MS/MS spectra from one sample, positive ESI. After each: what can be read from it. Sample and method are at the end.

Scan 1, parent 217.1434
203.1277 : 100 C10H19O4+ (loss of CH2); 202.0777 : 4; 185.1171 : 5 C10H17O3+ (loss of CH4O); 171.1015 : 4 C9H15O3+ (loss of C2H6O); 157.1222 : 11 C9H17O2+ (loss of C2H4O2); 153.0909 : 18 C9H13O2+ (loss of C2H8O2); 135.0804 : 16 C9H11O+ (loss of C2H10O3); 125.0960 : 89 C8H13O+ (loss of C3H8O3); 107.0854 : 19 C8H11+ (loss of C3H10O4); 97.1011 : 52 C7H13+ (loss of C4H8O4); 93.0698 : 5 C7H9+ (loss of C4H12O4); 83.0855 : 15 C6H11+ (loss of C5H10O4); 67.0542 : 4 C5H7+ (loss of C6H14O4); 55.0542 : 6 C4H7+ (loss of C7H14O4)
Identity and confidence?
[M+H]+ of C11H20O4, probably Dimethyl azelate, COC(=O)CCCCCCCC(=O)OC. Class: Fatty Acyls. Estimated probability 0.71. RT 8.5 min.
Candidates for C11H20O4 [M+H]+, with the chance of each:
- Dimethyl azelate, COC(=O)CCCCCCCC(=O)OC, p=71%
- 10-Methoxy-10-oxodecanoic acid, COC(=O)CCCCCCCCC(=O)O, p=4%
- something else, p=25%

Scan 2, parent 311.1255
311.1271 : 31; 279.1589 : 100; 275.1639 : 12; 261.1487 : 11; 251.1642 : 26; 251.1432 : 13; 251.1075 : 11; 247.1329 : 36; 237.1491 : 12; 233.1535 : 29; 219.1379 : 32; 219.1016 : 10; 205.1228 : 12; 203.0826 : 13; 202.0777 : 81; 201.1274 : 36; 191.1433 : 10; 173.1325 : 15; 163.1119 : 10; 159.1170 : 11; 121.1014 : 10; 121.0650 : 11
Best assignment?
The ion is C14H24KO5+. Another ion of the same compound would help confirm this. RT 8.4 min.

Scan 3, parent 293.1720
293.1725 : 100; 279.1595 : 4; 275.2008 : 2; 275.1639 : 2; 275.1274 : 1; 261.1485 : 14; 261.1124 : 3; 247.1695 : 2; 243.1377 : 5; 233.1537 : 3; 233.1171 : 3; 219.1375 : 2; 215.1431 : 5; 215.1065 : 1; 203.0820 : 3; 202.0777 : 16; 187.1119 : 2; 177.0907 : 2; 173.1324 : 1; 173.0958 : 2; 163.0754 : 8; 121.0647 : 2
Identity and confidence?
Tentative composition C15H26NaO4+. RT 8.5 min.

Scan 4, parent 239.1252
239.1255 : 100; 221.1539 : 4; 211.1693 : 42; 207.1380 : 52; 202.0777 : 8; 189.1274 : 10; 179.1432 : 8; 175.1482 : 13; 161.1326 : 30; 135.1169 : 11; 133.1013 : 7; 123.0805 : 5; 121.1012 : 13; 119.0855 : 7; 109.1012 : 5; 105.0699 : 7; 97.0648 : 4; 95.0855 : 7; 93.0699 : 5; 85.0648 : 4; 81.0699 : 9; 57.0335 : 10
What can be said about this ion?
Tentative composition C11H20NaO4+. RT 8.5 min.

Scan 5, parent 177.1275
177.1274 : 100 C12H17O+ (precursor); 159.1168 : 21 C12H15+ (loss of H2O); 159.0807 : 3; 149.1325 : 6 C11H17+ (loss of CO); 149.0961 : 10 C10H13O+ (loss of C2H4); 149.0233 : 51; 135.1169 : 9 C10H15+ (loss of C2H2O); 135.0806 : 5 C9H11O+ (loss of C3H6); 133.1012 : 6 C10H13+ (loss of C2H4O); 131.0854 : 9 C10H11+ (loss of C2H6O); 121.1012 : 11 C9H13+ (loss of C3H4O); 121.0648 : 3 C8H9O+ (loss of C4H8); 119.0857 : 3 C9H11+ (loss of C3H6O); 117.0700 : 5 C9H9+ (loss of C3H8O); 107.0855 : 9 C8H11+ (loss of C4H6O); 105.0698 : 3 C8H9+ (loss of C4H8O); 95.0854 : 4 C7H11+ (loss of C5H6O); 93.0699 : 8 C7H9+ (loss of C5H8O); 81.0698 : 6 C6H9+ (loss of C6H8O); 79.0542 : 3 C6H7+ (loss of C6H10O)
Best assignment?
The ion is C12H17O+. Estimated probability 1.00. RT 8.5 min.

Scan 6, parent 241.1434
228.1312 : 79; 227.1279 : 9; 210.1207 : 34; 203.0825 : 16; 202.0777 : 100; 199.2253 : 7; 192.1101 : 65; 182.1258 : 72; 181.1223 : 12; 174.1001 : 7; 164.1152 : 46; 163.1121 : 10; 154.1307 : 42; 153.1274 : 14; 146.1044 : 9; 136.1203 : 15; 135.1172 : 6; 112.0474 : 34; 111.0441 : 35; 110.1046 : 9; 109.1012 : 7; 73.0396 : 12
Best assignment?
The ion is C13H21O4+. A better scan would help confirm this. Some main peaks are unassigned, so the spectrum may be mixed. RT 8.4 min.

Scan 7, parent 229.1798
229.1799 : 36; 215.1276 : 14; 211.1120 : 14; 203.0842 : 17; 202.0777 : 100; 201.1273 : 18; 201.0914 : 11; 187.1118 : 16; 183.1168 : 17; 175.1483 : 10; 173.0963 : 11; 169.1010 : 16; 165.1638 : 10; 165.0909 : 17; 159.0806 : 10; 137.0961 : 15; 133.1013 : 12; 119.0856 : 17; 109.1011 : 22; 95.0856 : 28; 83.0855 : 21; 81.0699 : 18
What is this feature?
C13H25O3+; most likely C13H24O3 as [M+H]+. No structure assigned. RT 8.4 min.

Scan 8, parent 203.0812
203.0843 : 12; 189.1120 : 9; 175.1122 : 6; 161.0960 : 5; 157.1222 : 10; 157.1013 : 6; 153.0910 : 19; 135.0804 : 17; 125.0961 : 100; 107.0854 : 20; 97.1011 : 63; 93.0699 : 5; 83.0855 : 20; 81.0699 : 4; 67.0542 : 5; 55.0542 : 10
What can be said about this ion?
Fragments with one fitting formula: 135.0804 C9H11O+, 125.0961 C8H13O+, 107.0854 C8H11+, 97.1011 C7H13+, 93.0699 C7H9+, 83.0855 C6H11+, 67.0542 C5H7+, 55.0542 C4H7+. No confident formula. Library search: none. RT 8.6 min.

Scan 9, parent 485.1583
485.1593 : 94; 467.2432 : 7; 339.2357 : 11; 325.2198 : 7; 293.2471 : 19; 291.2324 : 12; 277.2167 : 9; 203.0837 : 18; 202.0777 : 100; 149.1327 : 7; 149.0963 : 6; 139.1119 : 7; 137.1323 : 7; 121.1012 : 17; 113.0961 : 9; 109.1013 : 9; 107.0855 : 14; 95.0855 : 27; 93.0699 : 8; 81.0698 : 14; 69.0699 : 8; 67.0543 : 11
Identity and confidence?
Fragments with one fitting formula: 149.1327 C11H17+, 149.0963 C10H13O+, 139.1119 C9H15O+, 137.1323 C10H17+, 121.1012 C9H13+, 113.0961 C7H13O+, 109.1013 C8H13+, 107.0855 C8H11+, 95.0855 C7H11+, 93.0699 C7H9+, 81.0698 C6H9+, 69.0699 C5H9+, 67.0543 C5H7+. No confident formula. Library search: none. RT 8.4 min.

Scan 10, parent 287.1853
269.2668 : 15; 269.1539 : 11; 255.1590 : 27 C14H23O4+ (loss of CH4O); 237.1482 : 9 C14H21O3+ (loss of CH6O2); 227.1431 : 13; 227.1066 : 16; 223.1330 : 8 C13H19O3+ (loss of C2H8O2); 209.1536 : 79 C13H21O2+ (loss of C2H6O3); 205.1223 : 18 C13H17O2+ (loss of C2H10O3); 202.0777 : 57; 199.1117 : 9 C14H15O+ (loss of CH12O4); 177.1274 : 100 C12H17O+ (loss of C3H10O4); 159.1168 : 35 C12H15+ (loss of C3H12O5); 149.1324 : 10 C11H17+ (loss of C4H10O5); 135.1169 : 21 C10H15+ (loss of C5H12O5); 133.1011 : 9 C10H13+ (loss of C5H14O5); 125.0597 : 15 C7H9O2+ (loss of C8H18O3); 99.0804 : 9 C6H11O+ (loss of C9H16O4); 95.0855 : 15 C7H11+ (loss of C8H16O5); 93.0698 : 10 C7H9+ (loss of C8H18O5); 81.0699 : 23 C6H9+; 67.0542 : 10 C5H7+
What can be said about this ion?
Tentative composition C15H27O5+. Estimated probability 0.56. RT 8.5 min.

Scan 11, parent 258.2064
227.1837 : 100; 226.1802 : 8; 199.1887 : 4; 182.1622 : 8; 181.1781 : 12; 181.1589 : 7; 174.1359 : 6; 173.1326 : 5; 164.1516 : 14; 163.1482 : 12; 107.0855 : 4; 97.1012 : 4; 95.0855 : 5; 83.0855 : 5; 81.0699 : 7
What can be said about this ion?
The ion is C14H28NO3+. A better scan would help confirm this. Some main peaks are unassigned, so the spectrum may be mixed. RT 8.5 min.

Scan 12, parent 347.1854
347.1847 : 100 C20H27O5+ (precursor); 329.1754 : 16 C20H25O4+ (loss of H2O); 315.1586 : 22 C19H23O4+ (loss of CH4O); 315.1218 : 12; 301.1794 : 12 C19H25O3+ (loss of CH2O2); 297.1486 : 8 C19H21O3+ (loss of CH6O2); 287.1642 : 20 C18H23O3+ (loss of C2H4O2); 287.1266 : 14; 273.1482 : 10 C17H21O3+ (loss of C3H6O2); 269.1537 : 13 C18H21O2+ (loss of C2H6O3); 269.1180 : 8 C17H17O3+ (loss of C3H10O2); 259.1695 : 8 C17H23O2+ (loss of C3H4O3); 259.1326 : 8 C16H19O3+ (loss of C4H8O2); 255.1375 : 11 C17H19O2+ (loss of C3H8O3); 241.1227 : 13 C16H17O2+ (loss of C4H10O3); 227.1434 : 11 C16H19O+ (loss of C4H8O4); 227.1066 : 9 C15H15O2+ (loss of C5H12O3); 213.1276 : 9 C15H17O+ (loss of C5H10O4); 209.1329 : 7 C16H17+ (loss of C4H10O5); 203.0820 : 11; 202.0777 : 80; 199.1120 : 8 C14H15O+ (loss of C6H12O4)
Identity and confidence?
C20H27O5+; most likely C20H26O5 as [M+H]+. No structure assigned. Estimated probability 0.84. RT 8.5 min.

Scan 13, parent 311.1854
293.2109 : 10; 279.1587 : 62 C16H23O4+ (loss of CH4O); 261.1482 : 12 C16H21O3+ (loss of CH6O2); 251.1634 : 9 C15H23O3+ (loss of C2H4O2); 251.1416 : 10; 247.1328 : 100 C15H19O3+ (loss of C2H8O2); 237.1485 : 45 C14H21O3+ (loss of C3H6O2); 233.1535 : 12 C15H21O2+ (loss of C2H6O3); 219.1377 : 13 C14H19O2+ (loss of C3H8O3); 205.1223 : 26 C13H17O2+ (loss of C4H10O3); 203.0841 : 12; 202.0777 : 64; 201.1275 : 9 C14H17O+ (loss of C3H10O4); 177.1275 : 9 C12H17O+ (loss of C5H10O4); 163.1117 : 17 C11H15O+ (loss of C6H12O4); 145.1011 : 8 C11H13+ (loss of C6H14O5); 123.0803 : 9 C8H11O+ (loss of C9H16O4); 121.1010 : 9 C9H13+ (loss of C8H14O5); 109.1012 : 9 C8H13+; 95.0854 : 10 C7H11+; 95.0491 : 17 C6H7O+; 81.0700 : 8 C6H9+
Annotation?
C17H27O5+; most likely C17H26O5 as [M+H]+. No structure assigned. Estimated probability 0.86. RT 8.5 min.

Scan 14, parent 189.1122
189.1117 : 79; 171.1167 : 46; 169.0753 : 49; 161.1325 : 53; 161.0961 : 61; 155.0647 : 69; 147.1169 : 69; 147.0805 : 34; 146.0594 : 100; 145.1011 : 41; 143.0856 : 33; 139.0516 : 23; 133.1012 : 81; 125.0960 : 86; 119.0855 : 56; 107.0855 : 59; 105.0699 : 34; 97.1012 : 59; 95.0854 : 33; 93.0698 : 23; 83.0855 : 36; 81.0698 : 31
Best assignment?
Tentative composition C9H17O4+. RT 8.6 min.

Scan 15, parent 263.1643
263.1636 : 100 C16H23O3+ (precursor); 245.1538 : 21 C16H21O2+ (loss of H2O); 245.1174 : 9; 235.1691 : 19 C15H23O2+ (loss of CO); 231.1378 : 9 C15H19O2+ (loss of CH4O); 231.1013 : 12; 227.1434 : 6 C16H19O+ (loss of 2 H2O); 217.1218 : 6 C14H17O2+ (loss of C2H6O); 203.1429 : 10 C14H19O+ (loss of C2H4O2); 203.1067 : 18 C13H15O2+ (loss of C3H8O); 203.0829 : 7; 202.0777 : 46; 199.1484 : 5 C15H19+ (loss of CH2O2 + H2O); 189.1274 : 7 C13H17O+ (loss of C3H6O2); 189.0909 : 8 C12H13O2+ (loss of C4H10O); 185.0962 : 6 C13H13O+ (loss of C3H10O2); 175.1119 : 8 C12H15O+ (loss of C4H8O2); 161.0962 : 7 C11H13O+ (loss of C5H10O2); 133.1009 : 6 C10H13+ (loss of C6H10O3); 121.1010 : 5 C9H13+ (loss of C7H10O3); 119.0855 : 6 C9H11+ (loss of C7H12O3); 107.0855 : 5 C8H11+ (loss of C8H12O3)
Best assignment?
C16H23O3+; most likely C16H22O3 as [M+H]+. No structure assigned. Estimated probability 0.86. RT 8.4 min.

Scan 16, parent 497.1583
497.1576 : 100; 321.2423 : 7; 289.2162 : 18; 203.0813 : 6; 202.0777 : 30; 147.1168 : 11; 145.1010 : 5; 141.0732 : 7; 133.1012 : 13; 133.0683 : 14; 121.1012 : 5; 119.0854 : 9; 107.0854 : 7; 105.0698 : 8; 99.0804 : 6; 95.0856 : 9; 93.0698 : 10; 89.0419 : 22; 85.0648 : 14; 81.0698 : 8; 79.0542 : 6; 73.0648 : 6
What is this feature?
Fragments with one fitting formula: 147.1168 C11H15+, 145.1010 C11H13+, 133.1012 C10H13+, 121.1012 C9H13+, 119.0854 C9H11+, 107.0854 C8H11+, 105.0698 C8H9+, 99.0804 C6H11O+, 95.0856 C7H11+, 93.0698 C7H9+, 85.0648 C5H9O+, 81.0698 C6H9+, 79.0542 C6H7+, 73.0648 C4H9O+. Tentative formulas, best first: C22H29N2O9S+ (96% of fragment height). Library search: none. RT 8.6 min.

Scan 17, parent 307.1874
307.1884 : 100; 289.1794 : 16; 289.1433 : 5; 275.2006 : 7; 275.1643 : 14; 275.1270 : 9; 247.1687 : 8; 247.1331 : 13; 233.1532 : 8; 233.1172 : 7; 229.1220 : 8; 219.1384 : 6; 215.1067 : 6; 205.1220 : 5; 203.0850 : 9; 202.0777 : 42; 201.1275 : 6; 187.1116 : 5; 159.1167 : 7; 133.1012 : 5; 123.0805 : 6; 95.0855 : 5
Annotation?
Tentative composition C16H28NaO4+. Another ion of the same compound would help confirm this. RT 8.6 min.

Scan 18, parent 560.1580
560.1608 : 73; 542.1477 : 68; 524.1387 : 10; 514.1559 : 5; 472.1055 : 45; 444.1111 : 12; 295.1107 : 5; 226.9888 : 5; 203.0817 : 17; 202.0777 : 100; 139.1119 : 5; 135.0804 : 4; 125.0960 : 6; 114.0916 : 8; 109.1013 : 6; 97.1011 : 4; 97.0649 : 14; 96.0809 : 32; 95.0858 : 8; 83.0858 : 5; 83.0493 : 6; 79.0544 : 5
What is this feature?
Precursor loses H2O to 542.1477. Fragments with one fitting formula: 125.0960 C8H13O+, 114.0916 C6H12NO+, 109.1013 C8H13+, 97.0649 C6H9O+, 96.0809 C6H10N+, 95.0858 C7H11+, 83.0858 C6H11+, 83.0493 C5H7O+, 79.0544 C6H7+. Tentative formulas, best first: C30H27ClN3O6+ (97% of fragment height). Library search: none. RT 8.6 min.

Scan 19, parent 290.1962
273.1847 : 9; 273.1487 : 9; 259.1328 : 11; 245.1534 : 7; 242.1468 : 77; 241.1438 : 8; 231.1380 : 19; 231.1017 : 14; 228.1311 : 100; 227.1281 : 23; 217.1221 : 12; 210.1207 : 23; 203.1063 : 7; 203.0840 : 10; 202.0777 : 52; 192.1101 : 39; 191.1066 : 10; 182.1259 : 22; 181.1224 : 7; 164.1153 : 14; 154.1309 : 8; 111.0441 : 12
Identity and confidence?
Tentative composition C14H28NO5+. Some main peaks are unassigned, so the spectrum may be mixed. RT 8.4 min.

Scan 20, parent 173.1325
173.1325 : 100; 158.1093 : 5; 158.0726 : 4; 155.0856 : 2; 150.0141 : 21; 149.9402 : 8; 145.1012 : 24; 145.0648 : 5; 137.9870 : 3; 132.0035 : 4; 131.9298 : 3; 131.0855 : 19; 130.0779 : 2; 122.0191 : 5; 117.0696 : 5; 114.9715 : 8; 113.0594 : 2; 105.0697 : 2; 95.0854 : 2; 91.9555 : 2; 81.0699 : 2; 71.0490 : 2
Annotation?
The ion is C13H17+. RT 8.5 min.

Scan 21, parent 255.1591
255.1587 : 20 C14H23O4+ (precursor); 237.1848 : 100; 223.1329 : 25 C13H19O3+ (loss of CH4O); 219.1743 : 40; 205.1224 : 23 C13H17O2+ (loss of CH6O2); 202.0777 : 68; 195.1017 : 16 C11H15O3+ (loss of C3H8O); 191.1795 : 48; 179.1432 : 16 C12H19O+ (loss of C2H4O3); 177.1639 : 24 C13H21+ (loss of CH2O4); 177.1274 : 46 C12H17O+ (loss of C2H6O3); 161.1324 : 17 C12H17+ (loss of C2H6O4); 159.1167 : 22 C12H15+ (loss of C2H8O4); 137.0961 : 16 C9H13O+ (loss of C5H10O3); 135.1168 : 27 C10H15+ (loss of C4H8O4); 121.1012 : 22 C9H13+ (loss of C5H10O4); 113.0595 : 16 C6H9O2+ (loss of C8H14O2); 111.0803 : 16 C7H11O+ (loss of C7H12O3); 111.0441 : 21 C6H7O2+ (loss of C8H16O2); 109.1012 : 47 C8H13+ (loss of C6H10O4); 107.0854 : 21 C8H11+ (loss of C6H12O4); 95.0854 : 26 C7H11+ (loss of C7H12O4)
Identity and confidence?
C14H23O4+; most likely C14H22O4 as [M+H]+. No structure assigned. Estimated probability 0.71. RT 8.5 min.

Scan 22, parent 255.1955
237.1848 : 52 C15H25O2+ (loss of H2O); 237.1489 : 17; 223.1328 : 45; 219.1743 : 18 C15H23O+ (loss of 2 H2O); 205.1224 : 33; 203.0818 : 17; 202.0777 : 100; 195.1381 : 25 C12H19O2+ (loss of C3H8O); 195.1019 : 22; 191.1794 : 29 C14H23+ (loss of CH2O2 + H2O); 177.1634 : 14 C13H21+ (loss of C2H6O3); 177.1273 : 47 C12H17O+ (loss of C3H10O2); 159.1167 : 16 C12H15+ (loss of C3H12O3); 149.1323 : 13 C11H17+ (loss of C4H10O3); 139.0751 : 15 C8H11O2+ (loss of C7H16O); 137.0961 : 14 C9H13O+ (loss of C6H14O2); 135.1169 : 22 C10H15+ (loss of C5H12O3); 121.1012 : 21 C9H13+ (loss of C6H14O3); 119.0856 : 14 C9H11+ (loss of C6H16O3); 109.1010 : 28 C8H13+ (loss of C7H14O3); 107.0855 : 22 C8H11+ (loss of C7H16O3); 95.0854 : 16 C7H11+ (loss of C8H16O3)
Annotation?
C15H27O3+; most likely C15H26O3 as [M+H]+. No structure assigned. Estimated probability 0.74. RT 8.6 min.

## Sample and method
Listed for the study as a whole: Synechococcus, environmental samples
Acquired on: Orbitrap Exploris 480
Study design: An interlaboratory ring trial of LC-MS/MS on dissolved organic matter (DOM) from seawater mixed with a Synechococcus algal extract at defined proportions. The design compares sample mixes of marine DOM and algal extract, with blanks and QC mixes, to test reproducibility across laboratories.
Material: DOM extract with medium algal extract (15 ug)
Method: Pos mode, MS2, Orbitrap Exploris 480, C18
Project: DOM Interlab Ring Trial LCMS - Lab 26
MassIVE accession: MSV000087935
